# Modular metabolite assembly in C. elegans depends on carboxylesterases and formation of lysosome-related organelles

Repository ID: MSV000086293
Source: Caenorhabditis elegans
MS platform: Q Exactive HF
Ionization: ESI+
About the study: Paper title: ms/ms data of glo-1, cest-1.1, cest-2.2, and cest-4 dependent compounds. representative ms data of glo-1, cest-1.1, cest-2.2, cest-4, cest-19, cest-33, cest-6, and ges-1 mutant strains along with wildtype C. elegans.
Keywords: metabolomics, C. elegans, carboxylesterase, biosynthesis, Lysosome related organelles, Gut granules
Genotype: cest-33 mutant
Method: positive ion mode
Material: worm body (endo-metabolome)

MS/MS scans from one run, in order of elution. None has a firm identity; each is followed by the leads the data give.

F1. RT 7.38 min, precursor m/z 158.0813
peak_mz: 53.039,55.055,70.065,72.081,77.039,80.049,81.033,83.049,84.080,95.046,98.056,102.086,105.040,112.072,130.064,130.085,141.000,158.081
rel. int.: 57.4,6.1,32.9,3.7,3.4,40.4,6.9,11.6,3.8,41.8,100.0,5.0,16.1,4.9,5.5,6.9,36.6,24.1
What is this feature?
Assigned ions: 80.049 C5H6N+, 53.039 C4H5+. The ion is C7H12NO3+. Some main peaks are unassigned, so the spectrum may be mixed.

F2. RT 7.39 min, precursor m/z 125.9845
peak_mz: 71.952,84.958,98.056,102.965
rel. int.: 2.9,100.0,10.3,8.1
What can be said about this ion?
Reads as calcium adduct ion (CaC3H4NO2+).

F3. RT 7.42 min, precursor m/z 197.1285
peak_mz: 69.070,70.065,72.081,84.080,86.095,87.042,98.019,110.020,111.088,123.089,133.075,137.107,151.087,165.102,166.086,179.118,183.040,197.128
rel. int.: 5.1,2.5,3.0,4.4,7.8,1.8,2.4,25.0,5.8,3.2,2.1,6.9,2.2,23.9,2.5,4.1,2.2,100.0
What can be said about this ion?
Peaks explained: 137.107 C8H13N2+, 86.095 C5H12N+, 84.080 C5H10N+, 72.081 C4H10N+, 70.065 C4H8N+, 69.070 C5H9+. Likely formula C10H16N2O2 ([M+H]+, ion C10H17N2O2+).

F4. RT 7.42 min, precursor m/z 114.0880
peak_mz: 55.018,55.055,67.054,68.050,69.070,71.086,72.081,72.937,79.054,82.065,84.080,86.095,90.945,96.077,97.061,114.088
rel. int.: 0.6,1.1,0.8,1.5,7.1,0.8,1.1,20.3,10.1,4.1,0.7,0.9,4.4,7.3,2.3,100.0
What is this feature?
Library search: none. No formula scored well. Mass differences fit NH3 to 97.061, H2O to 96.077.

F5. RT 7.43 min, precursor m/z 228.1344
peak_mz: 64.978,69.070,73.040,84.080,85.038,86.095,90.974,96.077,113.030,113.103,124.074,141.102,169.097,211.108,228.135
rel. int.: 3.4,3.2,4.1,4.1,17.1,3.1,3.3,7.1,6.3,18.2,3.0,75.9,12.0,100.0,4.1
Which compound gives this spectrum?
Tentative composition C10H18N3O3+. Another ion of the same compound would help confirm this.

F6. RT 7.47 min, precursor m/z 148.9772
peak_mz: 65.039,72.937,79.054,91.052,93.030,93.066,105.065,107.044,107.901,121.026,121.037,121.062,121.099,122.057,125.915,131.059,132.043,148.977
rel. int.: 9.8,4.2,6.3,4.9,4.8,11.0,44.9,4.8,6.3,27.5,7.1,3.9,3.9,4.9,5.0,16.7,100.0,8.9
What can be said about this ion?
Reads as iron adduct ion (FeC2H7NO3+). A better scan would help confirm this.

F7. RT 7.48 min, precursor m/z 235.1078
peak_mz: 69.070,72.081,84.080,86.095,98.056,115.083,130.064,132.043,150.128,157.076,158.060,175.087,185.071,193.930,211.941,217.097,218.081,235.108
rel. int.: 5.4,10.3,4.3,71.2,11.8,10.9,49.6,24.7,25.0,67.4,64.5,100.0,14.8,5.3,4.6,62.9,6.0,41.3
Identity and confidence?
Tentative composition C12H15N2O3+. The call may need more than this one scan.

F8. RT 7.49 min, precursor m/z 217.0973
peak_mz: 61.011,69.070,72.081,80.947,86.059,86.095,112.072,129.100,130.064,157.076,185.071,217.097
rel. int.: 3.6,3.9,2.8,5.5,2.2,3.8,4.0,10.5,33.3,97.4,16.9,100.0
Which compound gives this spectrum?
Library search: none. No formula scored well. Mass differences fit CH4O to 185.071, C2H4O2 to 157.076. Low-mass fragments fit 130.064 C9H8N+. Possible markers: 130.064 (indole methylene).

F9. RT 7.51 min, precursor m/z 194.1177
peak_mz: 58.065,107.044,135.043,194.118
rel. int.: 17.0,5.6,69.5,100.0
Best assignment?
Peaks explained: 135.043 C8H7O2+, 58.065 C3H8N+. Tentatively (4-carboxyphenyl)methyl-trimethylazanium, C[N+](C)(C)Cc1ccc(C(=O)O)cc1 (C11H16NO2, [M]+).
Ranked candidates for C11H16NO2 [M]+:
  (4-carboxyphenyl)methyl-trimethylazanium, C[N+](C)(C)Cc1ccc(C(=O)O)cc1, p=0.58
  (3-carboxyphenyl)methyl-trimethylazanium, C[N+](C)(C)Cc1cccc(C(=O)O)c1, p=0.06
  other, p=0.36

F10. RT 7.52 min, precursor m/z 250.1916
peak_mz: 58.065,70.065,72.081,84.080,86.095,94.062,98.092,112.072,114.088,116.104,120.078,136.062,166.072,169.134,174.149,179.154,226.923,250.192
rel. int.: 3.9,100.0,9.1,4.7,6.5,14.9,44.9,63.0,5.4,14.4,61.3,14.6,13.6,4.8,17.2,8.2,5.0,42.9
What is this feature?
Tentative composition C14H24N3O+. Another ion of the same compound would help confirm this.

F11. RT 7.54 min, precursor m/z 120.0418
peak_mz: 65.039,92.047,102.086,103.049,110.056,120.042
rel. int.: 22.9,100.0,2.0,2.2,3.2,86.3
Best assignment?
Fragments: 92.047 C4H7NNa+, 65.039 C5H5+. Tentative composition C5H7NNaO+.

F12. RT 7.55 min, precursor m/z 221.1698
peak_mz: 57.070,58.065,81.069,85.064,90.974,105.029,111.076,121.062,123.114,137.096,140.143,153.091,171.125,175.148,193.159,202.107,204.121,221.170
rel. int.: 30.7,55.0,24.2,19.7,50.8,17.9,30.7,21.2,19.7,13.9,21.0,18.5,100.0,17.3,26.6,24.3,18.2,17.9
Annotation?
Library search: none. No formula scored well.

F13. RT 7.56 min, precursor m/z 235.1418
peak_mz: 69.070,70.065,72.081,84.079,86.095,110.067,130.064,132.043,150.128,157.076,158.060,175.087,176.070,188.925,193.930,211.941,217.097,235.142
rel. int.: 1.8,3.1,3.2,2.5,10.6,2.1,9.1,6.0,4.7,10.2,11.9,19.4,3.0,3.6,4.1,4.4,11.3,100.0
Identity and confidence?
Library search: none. No formula scored well. Low-mass fragments fit 130.064 C9H8N+. Possible markers: 130.064 (indole methylene).

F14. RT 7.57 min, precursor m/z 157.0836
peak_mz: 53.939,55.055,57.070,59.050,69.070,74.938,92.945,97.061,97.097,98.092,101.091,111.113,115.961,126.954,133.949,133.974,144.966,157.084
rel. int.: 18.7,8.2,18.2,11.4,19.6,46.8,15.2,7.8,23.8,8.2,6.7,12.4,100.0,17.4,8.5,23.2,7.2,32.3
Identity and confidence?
Tentative composition C6H14NaO3+. The call may need more than this one scan. Some main peaks are unassigned, so the spectrum may be mixed.

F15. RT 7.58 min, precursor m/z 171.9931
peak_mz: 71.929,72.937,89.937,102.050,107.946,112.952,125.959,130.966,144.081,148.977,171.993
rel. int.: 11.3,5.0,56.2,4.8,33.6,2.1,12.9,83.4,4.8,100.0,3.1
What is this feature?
Likely inorganic or metal-containing ion.
